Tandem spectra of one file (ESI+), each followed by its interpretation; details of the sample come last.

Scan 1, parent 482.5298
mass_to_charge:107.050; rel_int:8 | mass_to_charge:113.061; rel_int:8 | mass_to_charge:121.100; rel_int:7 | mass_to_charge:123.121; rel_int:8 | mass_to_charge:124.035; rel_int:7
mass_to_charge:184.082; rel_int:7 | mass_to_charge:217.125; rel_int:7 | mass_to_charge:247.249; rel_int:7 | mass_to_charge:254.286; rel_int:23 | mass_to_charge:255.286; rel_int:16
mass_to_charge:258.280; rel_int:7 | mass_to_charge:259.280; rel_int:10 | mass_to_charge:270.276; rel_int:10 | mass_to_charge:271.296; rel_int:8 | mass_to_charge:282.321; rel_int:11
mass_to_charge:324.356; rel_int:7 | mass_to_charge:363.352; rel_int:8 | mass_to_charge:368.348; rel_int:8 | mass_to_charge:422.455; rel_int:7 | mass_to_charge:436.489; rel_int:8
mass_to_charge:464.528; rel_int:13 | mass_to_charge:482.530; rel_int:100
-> Neutral losses: C2H6O to 436.489. By mass alone: 107.050 C7H7O+. Observed at 501 s.

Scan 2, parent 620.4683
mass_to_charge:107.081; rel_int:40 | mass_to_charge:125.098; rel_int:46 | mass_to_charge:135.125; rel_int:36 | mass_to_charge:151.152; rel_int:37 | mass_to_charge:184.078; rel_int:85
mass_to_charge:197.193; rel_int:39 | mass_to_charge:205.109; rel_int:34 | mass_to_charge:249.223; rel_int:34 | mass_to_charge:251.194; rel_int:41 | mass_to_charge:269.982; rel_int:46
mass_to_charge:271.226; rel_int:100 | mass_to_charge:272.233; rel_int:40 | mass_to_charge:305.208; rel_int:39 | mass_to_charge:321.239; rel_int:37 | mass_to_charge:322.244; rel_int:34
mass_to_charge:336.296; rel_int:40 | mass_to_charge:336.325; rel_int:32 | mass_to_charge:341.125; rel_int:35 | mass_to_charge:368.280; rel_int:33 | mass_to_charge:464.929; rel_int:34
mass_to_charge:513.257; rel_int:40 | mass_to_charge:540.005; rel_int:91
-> Ion formula probably C33H67NO7P+. This scan alone may not settle the call. Much of the strong signal is not assigned to this ion. Observed at 440 s.

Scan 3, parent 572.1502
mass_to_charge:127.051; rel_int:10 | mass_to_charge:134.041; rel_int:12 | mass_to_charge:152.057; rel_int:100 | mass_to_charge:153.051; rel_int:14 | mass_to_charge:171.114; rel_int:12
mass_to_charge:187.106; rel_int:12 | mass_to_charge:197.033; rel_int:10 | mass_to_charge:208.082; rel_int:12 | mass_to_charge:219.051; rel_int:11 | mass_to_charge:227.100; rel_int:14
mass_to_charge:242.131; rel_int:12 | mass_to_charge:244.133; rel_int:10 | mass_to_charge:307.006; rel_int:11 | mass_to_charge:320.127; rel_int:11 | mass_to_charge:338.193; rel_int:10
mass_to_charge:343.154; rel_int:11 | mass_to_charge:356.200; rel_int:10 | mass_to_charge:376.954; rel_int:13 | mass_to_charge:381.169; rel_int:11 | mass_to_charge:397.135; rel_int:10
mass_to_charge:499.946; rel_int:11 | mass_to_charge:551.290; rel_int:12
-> Ion formula probably C20H27N7O11P+. This scan alone may not settle the call. Estimated probability 0.75. Observed at 148 s.
Possible structures for C20H26N7O11P [M+H]+ (probability): Cc1cn(C2CC(OP(=O)(O)OCC3OC(n4cnc5c(=O)[nH]c(N)nc54)CC3O)C(CO)O2)c(=O)[nH]c1=O: 24% | Cc1cn(C2CC(CO)C(OP(=O)(O)OCC3OC(n4cnc5c(=O)[nH]c(N)nc54)CC3O)O2)c(=O)[nH]c1=O: 4% | Cc1c2n(c(=O)[nH]c1=O)COC(CO)(COP(=O)(O)OC1CC(n3cnc4c(=O)[nH]c(N)nc43)OC1CO)C2: 3% | not listed: 69%
Peak assignments: 152.057 C5H6N5O+ | 338.193 C14H24N7O3+ | 343.154 C14H24N4O4P+

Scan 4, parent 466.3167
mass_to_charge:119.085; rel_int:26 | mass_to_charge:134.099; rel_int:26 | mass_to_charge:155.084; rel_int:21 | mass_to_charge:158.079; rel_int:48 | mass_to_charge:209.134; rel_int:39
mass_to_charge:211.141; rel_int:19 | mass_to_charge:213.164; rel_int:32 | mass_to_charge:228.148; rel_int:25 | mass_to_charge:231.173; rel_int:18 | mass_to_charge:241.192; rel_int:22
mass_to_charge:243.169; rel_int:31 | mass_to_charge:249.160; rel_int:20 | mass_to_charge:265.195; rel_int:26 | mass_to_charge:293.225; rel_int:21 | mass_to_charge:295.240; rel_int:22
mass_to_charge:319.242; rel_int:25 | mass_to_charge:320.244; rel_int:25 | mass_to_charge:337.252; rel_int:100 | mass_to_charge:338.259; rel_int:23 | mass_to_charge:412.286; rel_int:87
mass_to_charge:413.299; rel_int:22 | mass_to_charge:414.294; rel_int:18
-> Composition C26H44NO6+; not identified further. Observed at 258 s.

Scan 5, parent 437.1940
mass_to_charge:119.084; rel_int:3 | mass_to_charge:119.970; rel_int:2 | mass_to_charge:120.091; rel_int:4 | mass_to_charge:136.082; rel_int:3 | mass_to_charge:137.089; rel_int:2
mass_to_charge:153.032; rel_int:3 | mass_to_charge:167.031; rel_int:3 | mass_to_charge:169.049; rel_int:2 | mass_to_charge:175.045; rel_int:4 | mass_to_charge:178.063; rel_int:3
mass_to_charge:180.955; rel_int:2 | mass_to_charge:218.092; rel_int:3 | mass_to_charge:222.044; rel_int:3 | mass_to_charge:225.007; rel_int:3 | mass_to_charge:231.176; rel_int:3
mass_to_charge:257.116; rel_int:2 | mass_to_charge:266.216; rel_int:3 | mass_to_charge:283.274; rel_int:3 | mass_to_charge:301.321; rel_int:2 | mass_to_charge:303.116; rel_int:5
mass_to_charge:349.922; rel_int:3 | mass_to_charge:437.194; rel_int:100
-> Ion formula probably C24H30NaO6+. Observed at 337 s.

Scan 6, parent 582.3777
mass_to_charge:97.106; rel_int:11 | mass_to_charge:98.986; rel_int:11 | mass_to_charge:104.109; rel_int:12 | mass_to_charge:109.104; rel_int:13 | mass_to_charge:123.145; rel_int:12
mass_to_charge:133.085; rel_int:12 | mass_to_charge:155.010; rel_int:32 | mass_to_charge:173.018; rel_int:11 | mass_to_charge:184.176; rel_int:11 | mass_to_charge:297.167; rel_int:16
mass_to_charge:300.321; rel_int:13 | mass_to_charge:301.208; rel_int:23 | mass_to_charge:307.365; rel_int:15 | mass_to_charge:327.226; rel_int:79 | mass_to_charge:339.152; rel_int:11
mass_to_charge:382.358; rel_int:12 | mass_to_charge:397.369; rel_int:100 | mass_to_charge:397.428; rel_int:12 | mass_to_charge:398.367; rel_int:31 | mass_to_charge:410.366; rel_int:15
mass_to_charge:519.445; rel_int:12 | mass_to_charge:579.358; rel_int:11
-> A weak lead: PS O-22:0, C28H56NO9P, [M+H]+. Estimated probability 0.57. Observed at 492 s.
Peak assignments: 155.010 C3H8O5P+ | 397.369 C25H49O3+

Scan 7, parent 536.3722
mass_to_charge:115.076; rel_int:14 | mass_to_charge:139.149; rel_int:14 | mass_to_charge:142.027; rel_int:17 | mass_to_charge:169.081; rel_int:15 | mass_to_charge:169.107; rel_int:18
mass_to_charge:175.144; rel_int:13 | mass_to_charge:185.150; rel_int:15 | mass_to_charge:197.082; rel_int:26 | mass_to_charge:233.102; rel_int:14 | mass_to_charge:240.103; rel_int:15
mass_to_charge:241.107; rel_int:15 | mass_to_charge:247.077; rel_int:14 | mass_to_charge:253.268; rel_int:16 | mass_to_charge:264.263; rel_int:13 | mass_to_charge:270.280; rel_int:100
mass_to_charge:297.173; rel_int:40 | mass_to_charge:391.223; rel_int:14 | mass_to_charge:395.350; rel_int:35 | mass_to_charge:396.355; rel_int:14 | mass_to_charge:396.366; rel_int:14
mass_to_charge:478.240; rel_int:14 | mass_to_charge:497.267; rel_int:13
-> Ion formula probably C27H55NO7P+. This scan alone may not settle the call. Observed at 448 s.

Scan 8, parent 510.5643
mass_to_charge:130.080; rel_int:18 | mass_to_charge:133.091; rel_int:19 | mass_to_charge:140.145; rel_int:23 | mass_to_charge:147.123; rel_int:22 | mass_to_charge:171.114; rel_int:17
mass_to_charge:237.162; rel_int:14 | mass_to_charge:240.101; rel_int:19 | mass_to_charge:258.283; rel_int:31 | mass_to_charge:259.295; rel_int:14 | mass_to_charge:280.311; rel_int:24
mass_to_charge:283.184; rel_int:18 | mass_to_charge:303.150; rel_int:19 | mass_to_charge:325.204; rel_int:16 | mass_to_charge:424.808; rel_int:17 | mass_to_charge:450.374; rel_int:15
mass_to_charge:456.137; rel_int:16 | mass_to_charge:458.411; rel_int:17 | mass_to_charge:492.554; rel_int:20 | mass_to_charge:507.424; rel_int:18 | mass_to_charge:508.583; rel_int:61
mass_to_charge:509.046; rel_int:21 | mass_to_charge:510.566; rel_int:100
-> Neutral losses: H2O to 492.554. By mass alone: 147.123 C5H15N4O+. Observed at 476 s.

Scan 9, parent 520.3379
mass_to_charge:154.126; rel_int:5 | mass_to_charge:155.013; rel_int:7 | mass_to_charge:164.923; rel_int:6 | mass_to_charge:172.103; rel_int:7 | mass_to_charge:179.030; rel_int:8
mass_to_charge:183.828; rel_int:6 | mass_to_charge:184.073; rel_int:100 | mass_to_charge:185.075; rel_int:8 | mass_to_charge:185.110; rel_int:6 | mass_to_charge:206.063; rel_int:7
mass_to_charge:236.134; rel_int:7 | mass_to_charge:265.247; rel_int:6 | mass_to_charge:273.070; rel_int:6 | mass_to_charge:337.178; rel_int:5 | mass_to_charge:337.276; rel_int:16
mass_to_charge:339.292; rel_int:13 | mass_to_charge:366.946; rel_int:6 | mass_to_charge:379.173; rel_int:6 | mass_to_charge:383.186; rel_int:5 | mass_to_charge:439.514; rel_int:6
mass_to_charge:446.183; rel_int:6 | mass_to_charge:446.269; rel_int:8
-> A weak lead: LPC 18:2, C26H50NO7P, [M+H]+. Estimated probability 0.57. Observed at 348 s.
Peak assignments: 184.073 C5H15NO4P+ | 337.178 C15H30O6P+ | 339.292 C24H37N+•

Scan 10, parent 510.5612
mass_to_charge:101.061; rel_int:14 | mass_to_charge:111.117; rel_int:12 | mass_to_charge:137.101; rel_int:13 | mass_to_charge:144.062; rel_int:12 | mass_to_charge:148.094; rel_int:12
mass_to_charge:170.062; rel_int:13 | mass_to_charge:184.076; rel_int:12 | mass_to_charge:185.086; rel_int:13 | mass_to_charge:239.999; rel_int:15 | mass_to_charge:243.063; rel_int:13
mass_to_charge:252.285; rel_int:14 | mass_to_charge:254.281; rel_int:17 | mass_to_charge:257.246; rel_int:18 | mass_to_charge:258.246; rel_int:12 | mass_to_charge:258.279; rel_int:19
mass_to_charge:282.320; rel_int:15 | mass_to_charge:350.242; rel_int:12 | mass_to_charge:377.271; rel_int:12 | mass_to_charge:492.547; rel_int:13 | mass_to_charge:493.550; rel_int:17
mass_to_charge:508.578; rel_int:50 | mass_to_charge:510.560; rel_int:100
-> Ion formula probably C34H72NO+. This scan alone may not settle the call. Much of the strong signal is not assigned to this ion. Observed at 492 s.

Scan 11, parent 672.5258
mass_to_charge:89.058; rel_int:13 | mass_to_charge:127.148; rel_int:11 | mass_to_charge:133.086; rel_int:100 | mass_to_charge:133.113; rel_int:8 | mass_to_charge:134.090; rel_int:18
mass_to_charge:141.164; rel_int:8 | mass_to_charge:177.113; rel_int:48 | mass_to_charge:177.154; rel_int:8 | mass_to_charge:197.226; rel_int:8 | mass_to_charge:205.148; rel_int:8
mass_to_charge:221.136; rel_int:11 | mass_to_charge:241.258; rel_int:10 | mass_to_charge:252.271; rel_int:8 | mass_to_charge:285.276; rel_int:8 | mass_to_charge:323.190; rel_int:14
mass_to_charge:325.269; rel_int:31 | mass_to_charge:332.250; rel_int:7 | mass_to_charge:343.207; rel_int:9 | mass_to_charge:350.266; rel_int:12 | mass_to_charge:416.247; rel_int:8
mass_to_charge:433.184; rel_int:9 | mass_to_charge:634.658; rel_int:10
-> C34H74NO11+; most likely C34H70O11 as [M+NH4]+. No structure assigned. Class: Organooxygen compounds. Estimated probability 0.74. Observed at 455 s.
Possible structures for C34H70O11 [M+NH4]+ (probability): CCCCCCCCCCCCCCOCCOCCOCCOCCOCCOCCOCCOCCOCCOCCO: 20% | not listed: 80%
Peak assignments: 127.148 C9H19+ | 133.086 C6H13O3+ | 141.164 C10H21+ | 177.113 C8H17O4+ | 197.226 C14H29+ | 416.247 C17H38NO10+

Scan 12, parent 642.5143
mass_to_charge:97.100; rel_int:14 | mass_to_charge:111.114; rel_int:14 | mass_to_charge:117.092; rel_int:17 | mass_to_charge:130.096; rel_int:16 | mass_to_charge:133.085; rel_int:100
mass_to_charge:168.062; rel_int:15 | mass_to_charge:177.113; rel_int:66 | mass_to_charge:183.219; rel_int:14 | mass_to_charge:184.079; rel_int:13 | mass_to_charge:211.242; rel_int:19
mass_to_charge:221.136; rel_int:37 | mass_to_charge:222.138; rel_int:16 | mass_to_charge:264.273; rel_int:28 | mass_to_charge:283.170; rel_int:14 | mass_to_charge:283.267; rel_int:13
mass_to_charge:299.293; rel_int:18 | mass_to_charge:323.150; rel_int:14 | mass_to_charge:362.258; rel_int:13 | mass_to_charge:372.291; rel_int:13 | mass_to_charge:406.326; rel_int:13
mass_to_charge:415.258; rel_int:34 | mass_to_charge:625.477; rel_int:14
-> C33H72NO10+; most likely C33H68O10 as [M+NH4]+. No structure assigned. Observed at 480 s.

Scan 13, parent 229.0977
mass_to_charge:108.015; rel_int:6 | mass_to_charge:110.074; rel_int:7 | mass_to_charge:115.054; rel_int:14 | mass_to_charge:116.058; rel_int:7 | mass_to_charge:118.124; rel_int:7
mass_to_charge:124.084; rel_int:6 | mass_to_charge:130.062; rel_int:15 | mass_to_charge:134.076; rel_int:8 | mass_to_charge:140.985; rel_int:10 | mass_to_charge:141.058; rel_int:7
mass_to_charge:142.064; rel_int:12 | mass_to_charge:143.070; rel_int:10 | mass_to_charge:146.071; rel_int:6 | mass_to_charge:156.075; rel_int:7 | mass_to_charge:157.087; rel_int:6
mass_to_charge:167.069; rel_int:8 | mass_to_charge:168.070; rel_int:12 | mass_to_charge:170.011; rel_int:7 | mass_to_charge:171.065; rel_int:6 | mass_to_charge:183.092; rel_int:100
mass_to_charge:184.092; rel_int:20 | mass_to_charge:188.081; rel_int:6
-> Ion formula probably C13H13N2O2+. Estimated probability 0.57. Observed at 171 s.
Peak assignments: 115.054 C9H7+ | 142.064 C10H8N+ (loss of C3H5NO2) | 183.092 C12H11N2+ (loss of CH2O2)

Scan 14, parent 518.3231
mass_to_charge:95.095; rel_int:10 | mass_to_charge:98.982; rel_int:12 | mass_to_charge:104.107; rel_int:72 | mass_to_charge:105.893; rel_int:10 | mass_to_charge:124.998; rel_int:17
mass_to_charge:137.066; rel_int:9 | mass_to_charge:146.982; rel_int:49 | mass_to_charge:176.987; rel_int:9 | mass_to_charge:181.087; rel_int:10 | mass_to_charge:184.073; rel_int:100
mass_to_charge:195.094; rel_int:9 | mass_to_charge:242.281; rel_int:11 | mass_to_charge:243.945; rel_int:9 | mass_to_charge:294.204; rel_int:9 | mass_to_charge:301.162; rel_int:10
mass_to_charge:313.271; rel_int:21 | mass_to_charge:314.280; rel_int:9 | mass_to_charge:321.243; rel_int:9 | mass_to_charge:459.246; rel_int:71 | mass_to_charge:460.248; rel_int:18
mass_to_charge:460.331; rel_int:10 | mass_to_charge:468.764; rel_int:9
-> Ion formula probably C24H50NNaO7P+. Class: Glycerophospholipids. Estimated probability 0.86. Observed at 380 s.
Peak assignments: 104.107 C5H14NO+ | 146.982 C2H5NaO4P+ | 181.087 C10H13O3+ | 294.204 C15H29NNaO3+ | 459.246 C21H41NaO7P+ (loss of C3H9N)

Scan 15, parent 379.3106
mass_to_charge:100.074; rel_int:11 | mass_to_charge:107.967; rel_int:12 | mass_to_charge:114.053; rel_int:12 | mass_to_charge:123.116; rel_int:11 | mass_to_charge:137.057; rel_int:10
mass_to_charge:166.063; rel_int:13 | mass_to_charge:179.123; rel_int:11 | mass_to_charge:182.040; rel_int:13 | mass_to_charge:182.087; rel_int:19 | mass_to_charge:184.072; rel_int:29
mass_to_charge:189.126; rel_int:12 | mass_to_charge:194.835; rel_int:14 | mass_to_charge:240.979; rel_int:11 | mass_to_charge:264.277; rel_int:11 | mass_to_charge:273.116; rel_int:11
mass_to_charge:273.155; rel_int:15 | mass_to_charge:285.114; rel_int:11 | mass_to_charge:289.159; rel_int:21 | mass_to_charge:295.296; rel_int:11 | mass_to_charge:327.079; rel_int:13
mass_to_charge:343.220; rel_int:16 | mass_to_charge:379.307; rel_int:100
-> By mass alone: 123.116 C9H15+. Observed at 435 s.

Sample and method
Species named by the depositors: Pseudomonas aeruginosa group
Acquired on: maXis
Material: sputum culture in artificial CF medium
Setting: pH 8
Health: cystic fibrosis
Study: WinCF pH Experiments
Repository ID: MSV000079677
